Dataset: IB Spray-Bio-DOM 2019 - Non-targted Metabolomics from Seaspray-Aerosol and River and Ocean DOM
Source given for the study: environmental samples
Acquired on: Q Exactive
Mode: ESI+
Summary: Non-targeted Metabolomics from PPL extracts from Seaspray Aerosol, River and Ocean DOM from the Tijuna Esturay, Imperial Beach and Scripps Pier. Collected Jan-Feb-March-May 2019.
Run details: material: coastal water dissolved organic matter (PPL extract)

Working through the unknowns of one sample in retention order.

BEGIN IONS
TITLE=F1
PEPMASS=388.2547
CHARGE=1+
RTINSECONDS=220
87.044 5 C4H7O2+
89.060 100 C4H9O2+
133.086 71
135.117 5 C10H15+
152.144 18 C10H18N+
177.112 21 C8H17O4+
371.228 26 C16H35O9+
END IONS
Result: [M+NH4]+ of C16H34O9; best candidate, uncertain: Octaethylene glycol, OCCOCCOCCOCCOCCOCCOCCOCCO. Likely class: Organooxygen compounds. (p = 0.59).
Candidates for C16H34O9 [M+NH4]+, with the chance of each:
Octaethylene glycol, OCCOCCOCCOCCOCCOCCOCCOCCO: 0.59
something else: 0.41

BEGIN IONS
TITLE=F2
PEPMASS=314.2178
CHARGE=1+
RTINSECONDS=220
89.060 70 C4H9O2+
103.076 100 C5H11O2+ (*CCOCCOC)
133.086 46
147.102 30 C7H15O3+ (*CCOCCOCCOC)
152.144 10 C10H18N+
177.112 12
297.191 44 C13H29O7+
END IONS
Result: [M+NH4]+ of C13H28O7, probably hexaethylene glycol monomethyl ether, COCCOCCOCCOCCOCCOCCO. Likely class: Organooxygen compounds. (p = 0.80).
Candidates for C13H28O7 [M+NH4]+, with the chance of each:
hexaethylene glycol monomethyl ether, COCCOCCOCCOCCOCCOCCO: 0.80
something else: 0.20

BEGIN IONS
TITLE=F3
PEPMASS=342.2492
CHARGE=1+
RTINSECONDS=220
86.097 5
87.044 19 C4H7O2+
89.060 59 C4H9O2+
99.044 24 C5H7O2+
101.060 6 C5H9O2+
103.039 24 C4H7O3+
103.076 83 C5H11O2+
116.071 5
117.055 21 C5H9O3+
131.071 9 C6H11O3+
133.086 56
147.102 35 C7H15O3+
177.113 15 C8H17O4+
239.149 11 C10H23O6+
297.191 100 C13H29O7+
342.249 37 precursor
END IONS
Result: Likely formula C15H32O7 ([M+NH4]+, ion C15H36NO7+). This scan alone may not settle the call. (p = 0.75)

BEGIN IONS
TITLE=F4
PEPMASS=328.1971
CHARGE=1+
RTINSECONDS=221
89.060 26 C4H9O2+ (*CCOCCO)
117.055 100 C5H9O3+
133.086 15
161.081 7 C7H13O4+
177.112 5 C8H17O4+ (*CCOCCOCCOCCO)
311.170 13 C13H27O8+
END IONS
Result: [M+NH4]+ of C13H26O8, probably COC(=O)COCCOCCOCCOCCOCCO. (p = 0.73).
Candidates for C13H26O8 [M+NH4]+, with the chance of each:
COC(=O)COCCOCCOCCOCCOCCO: 0.73
something else: 0.27

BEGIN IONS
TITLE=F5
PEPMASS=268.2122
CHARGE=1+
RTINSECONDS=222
75.044 14 C3H7O2+
89.060 20 C4H9O2+
103.039 40 C4H7O3+
103.076 43 C5H11O2+
115.076 14 C6H11O2+
117.055 60 C5H9O3+
131.071 26 C6H11O3+
133.086 16
134.089 12
147.102 12 C7H15O3+
190.085 10
208.060 15
208.097 16
218.081 11
222.112 13
223.155 15 C10H23O5+
236.056 19
236.092 18
250.107 21
250.143 16
251.104 17
268.213 100 precursor
END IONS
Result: Likely formula C12H26O5 ([M+NH4]+, ion C12H30NO5+). This scan alone may not settle the call. (p = 0.78)

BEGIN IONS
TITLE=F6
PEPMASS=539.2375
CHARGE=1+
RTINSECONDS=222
87.044 8 C4H7O2+
89.060 100 C4H9O2+
133.086 69
177.112 22 C8H17O4+
459.280 14 C20H43O11+
END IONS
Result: [M+H]+ of C20H42O14S; best candidate, uncertain: O=S(=O)(O)OCCOCCOCCOCCOCCOCCOCCOCCOCCOCCO. (p = 0.63).
Candidates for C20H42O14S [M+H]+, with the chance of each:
O=S(=O)(O)OCCOCCOCCOCCOCCOCCOCCOCCOCCOCCO: 0.63
something else: 0.37

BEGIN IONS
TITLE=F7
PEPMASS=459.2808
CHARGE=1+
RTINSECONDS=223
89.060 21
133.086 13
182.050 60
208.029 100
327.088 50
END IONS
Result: Ion formula C20H43O11+; adduct and structure open.

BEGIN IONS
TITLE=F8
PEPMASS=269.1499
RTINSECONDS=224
84.081 7 C5H10N+
94.065 8 C6H8N+
148.112 63 C10H14N+
158.097 14 C11H12N+
175.123 100 C11H15N2+
176.107 6 C11H14NO+
219.114 7 C12H15N2O2+
237.124 12 C12H17N2O3+
269.150 8 precursor
END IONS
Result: Likely formula C13H20N2O4 ([M+H]+, ion C13H21N2O4+). (p = 0.89).
Candidates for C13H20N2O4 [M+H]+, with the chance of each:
COCc1ccc(C=O)n1CCCCC(N)C(=O)O (in silico): 0.15
COC(=O)C(N)CCCCn1c(C=O)ccc1CO (in silico): 0.05
something else: 0.80
